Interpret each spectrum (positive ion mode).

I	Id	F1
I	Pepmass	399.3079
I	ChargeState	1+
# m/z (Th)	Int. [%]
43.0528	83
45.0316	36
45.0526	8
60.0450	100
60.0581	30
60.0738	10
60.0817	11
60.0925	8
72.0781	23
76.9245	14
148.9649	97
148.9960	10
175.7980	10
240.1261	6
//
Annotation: Best ion formula, uncertain: C21H44NaO5+. This scan alone may not settle the call. Some main peaks are unassigned, so the spectrum may be mixed. Retention 5.8 min.

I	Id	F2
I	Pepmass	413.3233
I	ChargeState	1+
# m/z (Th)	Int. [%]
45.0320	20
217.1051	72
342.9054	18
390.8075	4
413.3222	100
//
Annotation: Best ion formula, uncertain: C22H46NaO5+. Estimated probability 0.62. Retention 5.8 min.
Candidates for C22H46O5 [M+Na]+, with the chance of each: 2-[2-[2-(2-tetradecoxyethoxy)ethoxy]ethoxy]ethanol, CCCCCCCCCCCCCCOCCOCCOCCOCCO: 0.40; not listed: 0.60

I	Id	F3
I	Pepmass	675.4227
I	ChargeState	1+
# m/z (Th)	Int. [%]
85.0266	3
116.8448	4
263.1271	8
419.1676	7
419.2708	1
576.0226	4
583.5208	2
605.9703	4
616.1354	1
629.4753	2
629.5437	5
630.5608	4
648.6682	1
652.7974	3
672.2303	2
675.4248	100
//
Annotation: Best ion formula, uncertain: C40H60NaO7+. Another ion of the same compound would help confirm this. Retention 6.8 min.

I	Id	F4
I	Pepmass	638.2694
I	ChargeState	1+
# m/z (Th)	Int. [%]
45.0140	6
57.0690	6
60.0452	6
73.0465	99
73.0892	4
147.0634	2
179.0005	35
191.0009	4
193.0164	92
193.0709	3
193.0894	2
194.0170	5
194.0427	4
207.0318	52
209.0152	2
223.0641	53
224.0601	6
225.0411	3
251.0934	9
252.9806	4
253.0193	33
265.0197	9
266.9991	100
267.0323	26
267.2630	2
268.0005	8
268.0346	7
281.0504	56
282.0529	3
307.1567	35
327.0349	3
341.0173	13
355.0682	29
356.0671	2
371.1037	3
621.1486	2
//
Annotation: By mass alone: 60.0452 C2H6NO+, 57.0690 C4H9+. Retention 6.7 min.

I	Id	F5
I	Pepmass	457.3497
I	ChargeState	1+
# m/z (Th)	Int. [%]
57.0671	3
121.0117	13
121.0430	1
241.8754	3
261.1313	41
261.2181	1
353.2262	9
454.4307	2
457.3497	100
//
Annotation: Best ion formula, uncertain: C24H50NaO6+. Estimated probability 0.51. Retention 6.3 min.
Candidates for C24H50O6 [M+Na]+, with the chance of each: CCCCCCCCCCCCCCOCCOCCOCCOCCOCCO: 0.46; not listed: 0.54
Fragment ions: 121.0117: C3H5O5+; 261.1313: C10H22NaO6+; 457.3497: precursor

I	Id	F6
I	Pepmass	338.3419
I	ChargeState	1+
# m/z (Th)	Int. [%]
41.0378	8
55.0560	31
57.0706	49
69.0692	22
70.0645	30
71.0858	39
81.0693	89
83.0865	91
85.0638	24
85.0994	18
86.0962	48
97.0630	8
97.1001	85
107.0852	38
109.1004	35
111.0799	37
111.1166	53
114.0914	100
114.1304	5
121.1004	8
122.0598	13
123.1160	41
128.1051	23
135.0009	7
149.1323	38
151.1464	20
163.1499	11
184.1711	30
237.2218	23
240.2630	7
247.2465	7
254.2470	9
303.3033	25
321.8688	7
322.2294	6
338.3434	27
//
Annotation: A weak lead: FA 22:1 amide, C22H43NO, [M+H]+. Estimated probability 0.57. Retention 6.1 min.
Fragment ions: 41.0378: C3H5+; 57.0706: C4H9+; 69.0692: C5H9+; 70.0645: C4H8N+; 71.0858: C5H11+; 81.0693: C6H9+; 83.0865: C6H11+; 85.0638: C5H9O+; 86.0962: C5H12N+; 97.1001: C7H13+; 107.0852: C8H11+; 109.1004: C8H13+; 111.0799: C7H11O+; 111.1166: C8H15+; 114.0914: C6H12NO+; 121.1004: C9H13+; 123.1160: C9H15+; 149.1323: C11H17+; 237.2218: C16H29O+; 254.2470: C16H32NO+ (loss of C6H12); 303.3033: C22H39+ (loss of H2O + NH3); 338.3434: precursor

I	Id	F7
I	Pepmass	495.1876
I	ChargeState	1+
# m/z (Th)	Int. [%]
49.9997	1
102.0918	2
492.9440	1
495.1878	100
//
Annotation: Best ion formula, uncertain: C21H38KNaO7P+. Another ion of the same compound would help confirm this. Retention 5.5 min.

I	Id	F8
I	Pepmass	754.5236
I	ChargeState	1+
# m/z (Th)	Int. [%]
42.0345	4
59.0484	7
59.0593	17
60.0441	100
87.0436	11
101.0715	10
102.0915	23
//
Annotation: By mass alone: 102.0915 C5H12NO+, 101.0715 C4H9N2O+, 87.0436 C4H7O2+, 60.0441 C2H6NO+, 59.0593 C2H7N2+, 59.0484 C3H7O+. Retention 6.8 min.

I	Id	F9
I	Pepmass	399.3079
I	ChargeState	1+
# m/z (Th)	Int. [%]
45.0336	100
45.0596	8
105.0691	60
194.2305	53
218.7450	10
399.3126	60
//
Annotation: By mass alone: 105.0691 C8H9+, 45.0336 C2H5O+. Retention 6.2 min.

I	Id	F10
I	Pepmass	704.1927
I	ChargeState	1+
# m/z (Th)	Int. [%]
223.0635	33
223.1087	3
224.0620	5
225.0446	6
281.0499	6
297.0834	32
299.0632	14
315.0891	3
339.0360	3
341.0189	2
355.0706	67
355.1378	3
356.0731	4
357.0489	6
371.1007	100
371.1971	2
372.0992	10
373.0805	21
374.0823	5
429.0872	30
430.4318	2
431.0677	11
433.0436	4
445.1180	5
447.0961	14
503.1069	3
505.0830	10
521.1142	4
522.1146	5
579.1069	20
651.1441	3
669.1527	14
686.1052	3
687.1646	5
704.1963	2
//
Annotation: Likely siloxane background ion. Estimated probability 0.95. Retention 5.6 min.

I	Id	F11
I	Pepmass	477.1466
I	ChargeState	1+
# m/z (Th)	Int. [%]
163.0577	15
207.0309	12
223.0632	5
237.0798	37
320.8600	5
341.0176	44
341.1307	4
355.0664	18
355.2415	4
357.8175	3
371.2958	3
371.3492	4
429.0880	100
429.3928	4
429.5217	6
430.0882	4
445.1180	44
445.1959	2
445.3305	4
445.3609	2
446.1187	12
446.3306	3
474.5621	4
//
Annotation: Likely siloxane background ion. Estimated probability 0.95. Retention 5.6 min.

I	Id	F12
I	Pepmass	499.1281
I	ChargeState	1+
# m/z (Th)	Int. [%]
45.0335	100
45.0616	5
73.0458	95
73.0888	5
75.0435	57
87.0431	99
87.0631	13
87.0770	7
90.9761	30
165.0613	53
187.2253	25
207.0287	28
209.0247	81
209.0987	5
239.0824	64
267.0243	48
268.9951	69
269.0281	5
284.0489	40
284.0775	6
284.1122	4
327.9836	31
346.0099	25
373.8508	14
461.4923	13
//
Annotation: By mass alone: 87.0431 C4H7O2+, 75.0435 C3H7O2+, 45.0335 C2H5O+. Retention 5.6 min.

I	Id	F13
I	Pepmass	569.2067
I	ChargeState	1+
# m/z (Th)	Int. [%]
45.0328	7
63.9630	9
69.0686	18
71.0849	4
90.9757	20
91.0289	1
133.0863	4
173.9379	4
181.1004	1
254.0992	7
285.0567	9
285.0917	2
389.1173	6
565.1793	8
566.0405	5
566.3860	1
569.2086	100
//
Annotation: By mass alone: 133.0863 C6H13O3+, 71.0849 C5H11+, 69.0686 C5H9+, 45.0328 C2H5O+. Retention 6.2 min.

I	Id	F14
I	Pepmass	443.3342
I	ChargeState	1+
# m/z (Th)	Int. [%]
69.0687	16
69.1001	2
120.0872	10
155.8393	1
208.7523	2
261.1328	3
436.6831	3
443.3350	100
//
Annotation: Best ion formula, uncertain: C23H48NaO6+. This scan alone may not settle the call. Retention 5.9 min.

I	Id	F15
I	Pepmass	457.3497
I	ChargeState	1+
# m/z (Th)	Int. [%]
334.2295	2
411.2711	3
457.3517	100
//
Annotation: Best ion formula, uncertain: C24H50NaO6+. This scan alone may not settle the call. Retention 6.8 min.

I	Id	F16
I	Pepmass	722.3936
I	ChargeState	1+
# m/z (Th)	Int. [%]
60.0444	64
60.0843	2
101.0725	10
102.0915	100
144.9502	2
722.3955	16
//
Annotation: By mass alone: 60.0444 C2H6NO+. Ranked ion formulas (unconfirmed): C34H60NO15+, score 0.21. Retention 6.2 min.

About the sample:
Run type: blank
Title: Thapsia Chemical Defense
Keywords: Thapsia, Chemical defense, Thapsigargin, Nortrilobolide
